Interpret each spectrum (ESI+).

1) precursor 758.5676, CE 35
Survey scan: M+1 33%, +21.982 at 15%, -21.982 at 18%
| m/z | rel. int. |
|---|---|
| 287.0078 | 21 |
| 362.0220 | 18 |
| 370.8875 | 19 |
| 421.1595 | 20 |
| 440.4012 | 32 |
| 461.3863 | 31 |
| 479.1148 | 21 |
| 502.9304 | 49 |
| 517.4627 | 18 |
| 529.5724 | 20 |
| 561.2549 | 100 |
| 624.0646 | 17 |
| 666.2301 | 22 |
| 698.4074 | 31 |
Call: Best ion formula, uncertain: C42H81NO8P+. Much of the strong signal is not assigned to this ion. RT 88.0 min.

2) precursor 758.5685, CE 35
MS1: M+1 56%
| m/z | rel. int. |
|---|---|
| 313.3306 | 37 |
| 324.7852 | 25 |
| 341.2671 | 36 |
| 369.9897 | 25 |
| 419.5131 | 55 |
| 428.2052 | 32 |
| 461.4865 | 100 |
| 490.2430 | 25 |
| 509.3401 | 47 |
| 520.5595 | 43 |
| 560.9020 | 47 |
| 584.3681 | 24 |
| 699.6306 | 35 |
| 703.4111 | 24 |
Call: Best ion formula, uncertain: C42H81NO8P+. Much of the strong signal is not assigned to this ion. RT 88.0 min.

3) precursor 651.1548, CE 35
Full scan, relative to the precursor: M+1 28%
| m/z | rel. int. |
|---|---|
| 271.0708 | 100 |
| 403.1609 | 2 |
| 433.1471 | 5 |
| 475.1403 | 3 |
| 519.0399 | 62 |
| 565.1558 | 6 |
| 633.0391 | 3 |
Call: Ion formula C29H31O17+; adduct and structure open. This scan alone may not settle the call. Much of the strong signal is not assigned to this ion. RT 88.0 min.

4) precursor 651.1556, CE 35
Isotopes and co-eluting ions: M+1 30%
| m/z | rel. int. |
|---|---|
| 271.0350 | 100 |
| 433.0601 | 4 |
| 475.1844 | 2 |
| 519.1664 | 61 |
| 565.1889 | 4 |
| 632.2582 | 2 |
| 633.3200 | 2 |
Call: Ion formula C29H31O17+; adduct and structure open. This scan alone may not settle the call. Much of the strong signal is not assigned to this ion. RT 88.1 min.

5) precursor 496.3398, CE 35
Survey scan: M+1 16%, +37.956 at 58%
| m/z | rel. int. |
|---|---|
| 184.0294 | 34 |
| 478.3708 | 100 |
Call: Best ion formula, uncertain: C24H51NO7P+. This scan alone may not settle the call. Much of the strong signal is not assigned to this ion. RT 88.1 min.

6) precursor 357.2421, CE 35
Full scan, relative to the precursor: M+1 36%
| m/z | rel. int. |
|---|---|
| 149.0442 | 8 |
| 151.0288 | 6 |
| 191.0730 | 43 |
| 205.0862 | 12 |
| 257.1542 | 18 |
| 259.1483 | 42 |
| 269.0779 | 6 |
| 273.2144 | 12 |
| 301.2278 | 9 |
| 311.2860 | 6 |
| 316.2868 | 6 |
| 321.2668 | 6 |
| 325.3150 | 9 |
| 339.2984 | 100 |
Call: Ion formula C23H33O3+; adduct and structure open. This scan alone may not settle the call. Much of the strong signal is not assigned to this ion. RT 88.1 min.

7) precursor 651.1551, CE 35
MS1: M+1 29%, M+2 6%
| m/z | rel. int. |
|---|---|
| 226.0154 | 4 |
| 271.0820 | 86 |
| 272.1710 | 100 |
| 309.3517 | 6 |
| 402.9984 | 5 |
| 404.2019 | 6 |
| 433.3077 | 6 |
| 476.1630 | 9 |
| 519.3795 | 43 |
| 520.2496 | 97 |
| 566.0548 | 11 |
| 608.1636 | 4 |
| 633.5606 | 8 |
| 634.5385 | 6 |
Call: Ion formula C29H31O17+; adduct and structure open. This scan alone may not settle the call. Much of the strong signal is not assigned to this ion. RT 88.2 min.

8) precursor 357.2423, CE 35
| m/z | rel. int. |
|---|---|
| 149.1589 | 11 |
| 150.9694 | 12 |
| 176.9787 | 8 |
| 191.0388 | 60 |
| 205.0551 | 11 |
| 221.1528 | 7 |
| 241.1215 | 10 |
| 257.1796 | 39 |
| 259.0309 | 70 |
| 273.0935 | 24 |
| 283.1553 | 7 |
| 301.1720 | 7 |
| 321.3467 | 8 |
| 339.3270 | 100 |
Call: Ion formula C23H33O3+; adduct and structure open. This scan alone may not settle the call. Much of the strong signal is not assigned to this ion. The spectrum may be mixed. RT 88.2 min.

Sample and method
Listed for the study as a whole: Petroselinum crispum, blank sample
MS platform: LTQ-FT (Thermo Fisher Scientific)
Sample: tissue: shoot; cultivar: Paramount; organism: Petroselinum crispum; treatment: greenhouse grown
Title: LC-MS analysis of parsley
Accession: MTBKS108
